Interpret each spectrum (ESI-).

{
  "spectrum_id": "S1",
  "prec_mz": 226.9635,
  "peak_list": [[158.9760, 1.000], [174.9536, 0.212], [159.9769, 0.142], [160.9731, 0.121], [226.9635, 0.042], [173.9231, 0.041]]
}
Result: Likely inorganic or metal-containing ion. Estimated probability 0.80.

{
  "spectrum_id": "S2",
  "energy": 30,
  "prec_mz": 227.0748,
  "peak_list": [[181.0688, 1.000, "C6H13O6-"], [101.0218, 0.117], [71.0114, 0.094], [112.9854, 0.092], [96.8590, 0.080], [99.0060, 0.076], [89.0218, 0.066], [111.0058, 0.049], [59.0115, 0.045], [73.0272, 0.039], [129.0162, 0.034], [173.0065, 0.030]]
}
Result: Composition C7H15O8-; not identified further. This scan alone may not settle the call. Estimated probability 0.97.

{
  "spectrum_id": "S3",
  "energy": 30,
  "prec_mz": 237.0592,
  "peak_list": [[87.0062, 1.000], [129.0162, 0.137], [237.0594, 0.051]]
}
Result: Composition C8H13O8-; not identified further. This scan alone may not settle the call. Some main peaks are unassigned, so the spectrum may be mixed.

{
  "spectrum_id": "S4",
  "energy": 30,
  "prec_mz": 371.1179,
  "peak_list": [[191.0534, 1.000, "C7H11O6-"], [96.8598, 0.142], [73.0417, 0.088]]
}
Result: Tentative composition C13H23O12-. Estimated probability 0.54.
Structure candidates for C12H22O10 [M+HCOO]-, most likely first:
Neohesperidose, CC1OC(OC2C(O)OC(CO)C(O)C2O)C(O)C(O)C1O (0.26)
none of these (0.74)

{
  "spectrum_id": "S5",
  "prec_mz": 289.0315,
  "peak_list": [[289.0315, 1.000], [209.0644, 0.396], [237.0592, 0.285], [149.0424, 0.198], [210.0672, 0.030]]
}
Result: Tentative composition C7H14O10P-.

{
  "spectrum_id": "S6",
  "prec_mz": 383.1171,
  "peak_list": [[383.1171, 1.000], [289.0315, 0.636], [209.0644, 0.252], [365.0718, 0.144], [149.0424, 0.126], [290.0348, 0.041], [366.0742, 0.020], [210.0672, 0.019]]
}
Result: Tentative composition C14H23O12-. This scan alone may not settle the call.

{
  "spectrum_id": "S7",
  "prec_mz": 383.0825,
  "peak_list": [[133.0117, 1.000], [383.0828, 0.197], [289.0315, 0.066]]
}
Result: Tentative formulas, best first: C14H15N4O9- 0.16. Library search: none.

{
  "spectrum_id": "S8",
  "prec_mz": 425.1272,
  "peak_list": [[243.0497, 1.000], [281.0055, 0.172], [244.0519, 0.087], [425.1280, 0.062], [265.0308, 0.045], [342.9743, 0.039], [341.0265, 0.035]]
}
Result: Tentative formulas, best first: C21H21N4O4S- 0.16. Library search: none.

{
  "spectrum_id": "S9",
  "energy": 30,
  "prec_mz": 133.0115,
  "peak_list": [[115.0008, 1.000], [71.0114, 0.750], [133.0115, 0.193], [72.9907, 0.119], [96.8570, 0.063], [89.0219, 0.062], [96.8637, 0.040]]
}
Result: Mass differences fit H2O to 115.0008, C2H4O2 to 72.9907. Formula: undetermined. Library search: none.

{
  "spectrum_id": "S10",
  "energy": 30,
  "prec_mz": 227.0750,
  "peak_list": [[181.0686, 1.000, "C6H13O6-"], [101.0215, 0.119], [130.9806, 0.117], [158.9762, 0.103], [71.0116, 0.083], [59.0118, 0.076], [89.0220, 0.062], [96.8616, 0.045]]
}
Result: Tentative composition C7H15O8-. The call may need more than this one scan. Estimated probability 0.64.

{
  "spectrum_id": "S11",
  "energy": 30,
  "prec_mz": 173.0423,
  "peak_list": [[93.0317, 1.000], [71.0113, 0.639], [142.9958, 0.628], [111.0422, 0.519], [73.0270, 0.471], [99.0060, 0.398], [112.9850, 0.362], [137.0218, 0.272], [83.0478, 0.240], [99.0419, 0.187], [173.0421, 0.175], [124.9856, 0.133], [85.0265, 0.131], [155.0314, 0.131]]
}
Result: Mass differences fit H2O to 155.0314, C2H2O3 to 99.0419. Formula: undetermined. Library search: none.

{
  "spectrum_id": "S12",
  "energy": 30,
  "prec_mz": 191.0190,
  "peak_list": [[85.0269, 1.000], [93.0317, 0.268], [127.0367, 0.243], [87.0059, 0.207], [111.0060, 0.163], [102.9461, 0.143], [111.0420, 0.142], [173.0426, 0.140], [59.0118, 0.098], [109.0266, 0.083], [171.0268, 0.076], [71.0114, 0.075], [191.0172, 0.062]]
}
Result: Tentative composition C6H7O7-. The call may need more than this one scan.

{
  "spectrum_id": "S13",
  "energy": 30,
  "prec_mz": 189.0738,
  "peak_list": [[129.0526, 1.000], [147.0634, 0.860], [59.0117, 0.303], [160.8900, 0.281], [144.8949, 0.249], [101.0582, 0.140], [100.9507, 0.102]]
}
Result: Mass differences fit C2H2O to 147.0634, C2H4O2 to 129.0526. Formula: undetermined. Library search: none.

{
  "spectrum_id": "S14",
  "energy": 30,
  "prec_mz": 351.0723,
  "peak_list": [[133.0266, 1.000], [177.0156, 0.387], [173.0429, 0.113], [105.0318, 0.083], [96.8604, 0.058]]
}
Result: Tentative formulas, best first: C17H11N4O5- 0.10. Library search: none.

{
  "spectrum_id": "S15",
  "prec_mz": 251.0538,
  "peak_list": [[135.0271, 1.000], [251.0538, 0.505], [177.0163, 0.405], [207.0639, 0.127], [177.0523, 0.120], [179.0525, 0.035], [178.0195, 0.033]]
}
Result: Mass differences fit CO2 to 207.0639, C2H2O3 to 177.0523. Tentative formulas, best first: C10H13F2O3S- 0.15. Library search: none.
